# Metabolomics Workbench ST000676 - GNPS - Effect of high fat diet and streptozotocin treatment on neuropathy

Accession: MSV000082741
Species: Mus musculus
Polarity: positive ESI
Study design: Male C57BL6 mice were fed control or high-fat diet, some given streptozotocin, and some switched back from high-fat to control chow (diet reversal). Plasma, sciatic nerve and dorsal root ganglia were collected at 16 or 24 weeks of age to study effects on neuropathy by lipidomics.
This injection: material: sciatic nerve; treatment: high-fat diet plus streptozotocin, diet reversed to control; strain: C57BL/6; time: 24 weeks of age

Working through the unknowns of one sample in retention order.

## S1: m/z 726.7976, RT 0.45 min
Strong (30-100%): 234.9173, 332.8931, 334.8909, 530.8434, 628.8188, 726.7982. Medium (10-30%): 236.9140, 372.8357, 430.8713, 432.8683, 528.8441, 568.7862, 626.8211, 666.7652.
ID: Likely salt cluster ion: C7H13O22P2Na6K2+.

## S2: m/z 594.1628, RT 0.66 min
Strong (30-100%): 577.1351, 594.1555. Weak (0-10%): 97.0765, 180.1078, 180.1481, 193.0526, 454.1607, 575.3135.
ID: Mass differences fit NH3 to 577.1351. Fragments with one fitting formula: 97.0765 C5H9N2+. No confident formula. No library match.

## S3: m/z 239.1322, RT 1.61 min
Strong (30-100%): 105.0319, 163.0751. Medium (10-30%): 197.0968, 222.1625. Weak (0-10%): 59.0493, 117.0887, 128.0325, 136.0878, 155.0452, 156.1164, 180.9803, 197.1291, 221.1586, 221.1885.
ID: Fragments with one fitting formula: 59.0493 C3H7O+. No confident formula. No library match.

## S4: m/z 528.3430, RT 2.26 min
Strong (30-100%): 469.2701 [C23H43NaO6P+ loss of C3H9N], 528.3442 [C26H52NNaO6P+ precursor]. Weak (0-10%): 104.1080, 146.9825, 174.1517, 184.0783, 328.2099, 365.2965, 395.2301, 457.1429, 458.1606, 511.1708, 511.2060, 511.4072.
ID: Tentative composition C26H52NNaO6P+. This scan alone may not settle the call.

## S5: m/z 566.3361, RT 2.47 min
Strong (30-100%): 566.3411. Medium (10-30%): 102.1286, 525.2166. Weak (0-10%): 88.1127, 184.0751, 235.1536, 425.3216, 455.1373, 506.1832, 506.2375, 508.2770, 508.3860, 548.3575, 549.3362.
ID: Fragments with one fitting formula: 102.1286 C6H16N+, 88.1127 C5H14N+. No confident formula. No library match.

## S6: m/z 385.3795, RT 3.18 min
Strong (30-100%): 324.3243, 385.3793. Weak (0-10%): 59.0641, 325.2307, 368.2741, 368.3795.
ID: Formula candidates: C23H49N2O2+ (49% of fragment height). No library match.

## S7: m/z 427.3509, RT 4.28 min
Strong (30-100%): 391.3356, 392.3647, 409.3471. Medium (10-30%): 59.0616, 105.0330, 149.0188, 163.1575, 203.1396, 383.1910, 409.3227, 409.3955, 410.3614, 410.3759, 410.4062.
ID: No confident formula. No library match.

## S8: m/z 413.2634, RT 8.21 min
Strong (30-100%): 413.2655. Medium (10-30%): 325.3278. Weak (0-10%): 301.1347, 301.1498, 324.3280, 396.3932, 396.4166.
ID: Tentative composition C24H38NaO4+. Possibly formed in the source.

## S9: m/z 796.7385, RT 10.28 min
Strong (30-100%): 523.4704 [C33H63O4+], 551.5016 [C35H67O4+], 796.7344 [C49H98NO6+ precursor].
ID: Tentative composition C49H98NO6+.

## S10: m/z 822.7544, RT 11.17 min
Strong (30-100%): 549.4879 [C35H65O4+], 822.7563 [C51H100NO6+ precursor]. Medium (10-30%): 523.4723 [C33H63O4+], 551.4984, 577.5136. Weak (0-10%): 548.4723, 550.4955, 566.5698.
ID: Tentative composition C51H100NO6+. This spectrum alone may not be enough to confirm it.
